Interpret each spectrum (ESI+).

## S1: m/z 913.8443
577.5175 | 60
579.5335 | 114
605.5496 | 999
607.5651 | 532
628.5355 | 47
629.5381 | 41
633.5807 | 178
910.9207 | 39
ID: Tentative composition C59H110NO5+. The selected precursor is its M+1 isotope peak. RT 10.9 min.

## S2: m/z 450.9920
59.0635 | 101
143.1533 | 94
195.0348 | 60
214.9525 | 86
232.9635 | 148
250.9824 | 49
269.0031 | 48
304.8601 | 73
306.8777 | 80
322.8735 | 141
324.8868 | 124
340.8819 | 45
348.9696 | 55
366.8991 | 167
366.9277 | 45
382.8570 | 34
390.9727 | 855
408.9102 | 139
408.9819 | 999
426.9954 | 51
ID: Reads as inorganic or metal-containing ion. RT 13.6 min.

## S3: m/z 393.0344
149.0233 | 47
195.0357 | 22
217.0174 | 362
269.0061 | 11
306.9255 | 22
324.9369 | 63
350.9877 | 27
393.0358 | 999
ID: Ranked ion formulas (unconfirmed): C17H15Cl2N4OS+ (69% of fragment height); C11H13N4O10S+ (63% of fragment height). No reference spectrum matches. RT 12.8 min.

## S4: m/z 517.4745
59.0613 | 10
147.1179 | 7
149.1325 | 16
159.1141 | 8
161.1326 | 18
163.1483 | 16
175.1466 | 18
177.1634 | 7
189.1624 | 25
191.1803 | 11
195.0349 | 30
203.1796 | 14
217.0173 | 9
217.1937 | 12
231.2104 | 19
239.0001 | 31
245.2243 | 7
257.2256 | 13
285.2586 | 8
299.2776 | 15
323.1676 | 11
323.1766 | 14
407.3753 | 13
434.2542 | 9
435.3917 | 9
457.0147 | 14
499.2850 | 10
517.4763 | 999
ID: Low-mass fragments fit 163.1483 C12H19+, 161.1326 C12H17+, 149.1325 C11H17+, 59.0613 C2H7N2+. Formula: undetermined. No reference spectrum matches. RT 12.3 min.

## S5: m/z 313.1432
59.0637 | 42
91.0548 | 257 <C7H7+>
149.0228 | 999 <C8H5O3+>
205.0849 | 210 <C12H13O3+>
212.1282 | 36
252.9071 | 34
255.1771 | 36
270.9176 | 82
271.9413 | 45
289.9502 | 147
296.2074 | 31
307.9637 | 40
ID: Tentative composition C19H21O4+. This spectrum alone may not be enough to confirm it. RT 13.6 min.
Candidates for C19H20O4 [M+H]+, with the chance of each: Benzyl butyl phthalate, CCCCOC(=O)c1ccccc1C(=O)OCc1ccccc1 (0.54) | none of these (0.46)

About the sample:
Source: Rattus norvegicus
Preparation in this study: Lipid extraction from supraspinatus muscle.
Study design: Rats received bilateral rotator cuff tears of the supraspinatus muscle. Muscle lipidomes were profiled at 0, 10, 30 and 60 days after surgery to follow changes over time.
Sample: health: rotator cuff tear; material: supraspinatus muscle; time: 30 days after surgery; setting: right shoulder
Data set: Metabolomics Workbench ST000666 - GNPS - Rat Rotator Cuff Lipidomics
